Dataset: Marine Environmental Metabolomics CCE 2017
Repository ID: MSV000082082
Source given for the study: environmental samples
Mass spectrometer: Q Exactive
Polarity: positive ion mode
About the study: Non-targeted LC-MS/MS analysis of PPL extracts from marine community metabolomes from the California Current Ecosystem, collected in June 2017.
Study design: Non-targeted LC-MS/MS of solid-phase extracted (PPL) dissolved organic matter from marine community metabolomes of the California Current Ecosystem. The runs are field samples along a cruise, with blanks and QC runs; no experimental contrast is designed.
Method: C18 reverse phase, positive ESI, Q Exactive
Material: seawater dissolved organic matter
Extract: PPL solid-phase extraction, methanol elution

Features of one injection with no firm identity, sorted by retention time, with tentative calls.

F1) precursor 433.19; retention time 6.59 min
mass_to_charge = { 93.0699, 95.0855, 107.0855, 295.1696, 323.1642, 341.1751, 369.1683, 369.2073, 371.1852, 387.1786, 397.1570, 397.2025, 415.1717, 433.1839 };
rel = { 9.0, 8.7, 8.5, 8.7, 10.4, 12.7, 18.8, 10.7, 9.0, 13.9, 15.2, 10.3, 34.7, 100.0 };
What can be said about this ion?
Small ions: 107.0855 C8H11+, 95.0855 C7H11+, 93.0699 C7H9+. No confident formula. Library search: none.

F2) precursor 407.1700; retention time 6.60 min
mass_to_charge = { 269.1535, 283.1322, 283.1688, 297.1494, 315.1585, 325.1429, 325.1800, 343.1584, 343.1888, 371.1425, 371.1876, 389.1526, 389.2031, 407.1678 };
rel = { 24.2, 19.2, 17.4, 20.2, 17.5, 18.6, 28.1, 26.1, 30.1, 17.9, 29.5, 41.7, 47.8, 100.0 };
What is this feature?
No confident formula. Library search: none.

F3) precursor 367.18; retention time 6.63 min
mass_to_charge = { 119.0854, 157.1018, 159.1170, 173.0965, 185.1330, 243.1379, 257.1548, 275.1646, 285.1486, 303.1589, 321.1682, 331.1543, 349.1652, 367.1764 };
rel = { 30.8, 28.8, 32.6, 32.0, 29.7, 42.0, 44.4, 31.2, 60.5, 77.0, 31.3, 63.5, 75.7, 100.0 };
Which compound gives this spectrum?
Likely calcium adduct ion: CaC18H31O5+. Estimated probability 0.54.

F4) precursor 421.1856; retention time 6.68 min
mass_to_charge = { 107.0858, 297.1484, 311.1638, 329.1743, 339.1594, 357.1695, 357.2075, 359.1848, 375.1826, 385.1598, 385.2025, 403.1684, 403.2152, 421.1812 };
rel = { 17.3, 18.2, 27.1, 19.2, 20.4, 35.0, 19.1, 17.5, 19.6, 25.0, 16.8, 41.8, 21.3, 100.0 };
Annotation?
Small ions: 107.0858 C8H11+. No confident formula. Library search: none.

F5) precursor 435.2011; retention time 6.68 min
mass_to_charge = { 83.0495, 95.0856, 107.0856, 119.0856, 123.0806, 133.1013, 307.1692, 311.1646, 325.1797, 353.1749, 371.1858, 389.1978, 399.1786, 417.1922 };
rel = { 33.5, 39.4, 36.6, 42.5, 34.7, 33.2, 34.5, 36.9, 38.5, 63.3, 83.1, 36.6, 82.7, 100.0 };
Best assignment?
Small ions: 133.1013 C10H13+, 123.0806 C8H11O+, 119.0856 C9H11+, 107.0856 C8H11+, 95.0856 C7H11+, 83.0495 C5H7O+. No confident formula. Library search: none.

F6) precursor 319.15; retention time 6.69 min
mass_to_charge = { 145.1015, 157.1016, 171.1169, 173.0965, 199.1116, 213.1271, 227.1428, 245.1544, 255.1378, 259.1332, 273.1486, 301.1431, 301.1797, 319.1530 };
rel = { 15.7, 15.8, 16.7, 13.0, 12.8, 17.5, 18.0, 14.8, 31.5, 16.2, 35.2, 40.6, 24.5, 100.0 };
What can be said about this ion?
No confident formula. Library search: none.

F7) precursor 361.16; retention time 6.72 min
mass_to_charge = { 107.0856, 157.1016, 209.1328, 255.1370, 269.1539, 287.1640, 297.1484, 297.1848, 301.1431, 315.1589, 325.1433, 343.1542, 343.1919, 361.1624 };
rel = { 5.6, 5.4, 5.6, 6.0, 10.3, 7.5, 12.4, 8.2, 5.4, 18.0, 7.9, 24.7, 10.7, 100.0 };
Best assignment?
Small ions: 107.0856 C8H11+. No confident formula. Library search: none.

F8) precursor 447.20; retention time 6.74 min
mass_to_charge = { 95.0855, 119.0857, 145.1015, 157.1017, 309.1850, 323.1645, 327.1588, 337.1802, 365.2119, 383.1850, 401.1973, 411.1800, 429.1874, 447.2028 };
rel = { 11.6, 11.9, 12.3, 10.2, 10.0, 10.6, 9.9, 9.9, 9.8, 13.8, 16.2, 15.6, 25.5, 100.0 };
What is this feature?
Small ions: 119.0857 C9H11+, 95.0855 C7H11+. No confident formula. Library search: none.

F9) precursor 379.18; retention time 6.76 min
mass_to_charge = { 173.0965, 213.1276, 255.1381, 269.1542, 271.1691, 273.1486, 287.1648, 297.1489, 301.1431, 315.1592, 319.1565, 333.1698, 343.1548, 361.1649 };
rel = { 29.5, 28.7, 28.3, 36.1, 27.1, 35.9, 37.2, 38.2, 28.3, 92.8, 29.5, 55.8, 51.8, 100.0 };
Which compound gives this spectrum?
Likely calcium adduct ion: CaC16H34NO4Cl+. Estimated probability 0.54.

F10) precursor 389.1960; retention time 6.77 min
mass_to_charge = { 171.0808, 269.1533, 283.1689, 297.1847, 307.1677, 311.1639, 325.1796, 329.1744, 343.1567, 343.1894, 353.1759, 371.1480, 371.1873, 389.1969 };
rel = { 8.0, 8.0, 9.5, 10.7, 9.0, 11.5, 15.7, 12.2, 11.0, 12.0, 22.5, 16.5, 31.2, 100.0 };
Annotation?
No confident formula. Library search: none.

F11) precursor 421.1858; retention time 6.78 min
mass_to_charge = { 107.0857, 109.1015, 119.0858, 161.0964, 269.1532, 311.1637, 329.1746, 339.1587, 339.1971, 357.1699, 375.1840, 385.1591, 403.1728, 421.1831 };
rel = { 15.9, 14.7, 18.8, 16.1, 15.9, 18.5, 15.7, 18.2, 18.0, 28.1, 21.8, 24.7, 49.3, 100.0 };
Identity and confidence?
Small ions: 119.0858 C9H11+, 109.1015 C8H13+, 107.0857 C8H11+. No confident formula. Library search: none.

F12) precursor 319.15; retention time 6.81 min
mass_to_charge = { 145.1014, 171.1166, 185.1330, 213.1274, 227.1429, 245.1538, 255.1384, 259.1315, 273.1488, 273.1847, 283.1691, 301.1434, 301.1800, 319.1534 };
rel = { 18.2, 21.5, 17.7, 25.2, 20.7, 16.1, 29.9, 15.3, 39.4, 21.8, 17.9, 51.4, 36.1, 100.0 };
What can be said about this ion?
No confident formula. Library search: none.

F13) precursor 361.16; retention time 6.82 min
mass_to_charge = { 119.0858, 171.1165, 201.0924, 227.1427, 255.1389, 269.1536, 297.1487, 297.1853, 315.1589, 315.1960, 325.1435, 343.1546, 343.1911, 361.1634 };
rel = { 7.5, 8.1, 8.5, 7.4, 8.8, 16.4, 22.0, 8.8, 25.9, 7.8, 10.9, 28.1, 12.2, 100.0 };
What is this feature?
Small ions: 171.1165 C13H15+, 119.0858 C9H11+. No confident formula. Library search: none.

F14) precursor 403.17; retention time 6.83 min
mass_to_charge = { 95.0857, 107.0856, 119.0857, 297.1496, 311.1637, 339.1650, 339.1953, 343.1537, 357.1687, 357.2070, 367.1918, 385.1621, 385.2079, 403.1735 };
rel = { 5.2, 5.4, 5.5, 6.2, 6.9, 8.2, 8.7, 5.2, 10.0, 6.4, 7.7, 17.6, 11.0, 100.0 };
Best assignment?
Small ions: 119.0857 C9H11+, 107.0856 C8H11+, 95.0857 C7H11+. No confident formula. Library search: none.

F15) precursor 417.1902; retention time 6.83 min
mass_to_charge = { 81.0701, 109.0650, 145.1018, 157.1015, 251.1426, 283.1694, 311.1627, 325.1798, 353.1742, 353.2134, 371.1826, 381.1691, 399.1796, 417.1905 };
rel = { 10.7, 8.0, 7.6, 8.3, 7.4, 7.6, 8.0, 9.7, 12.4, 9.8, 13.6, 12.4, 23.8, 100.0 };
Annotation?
Small ions: 109.0650 C7H9O+, 81.0701 C6H9+. No confident formula. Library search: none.
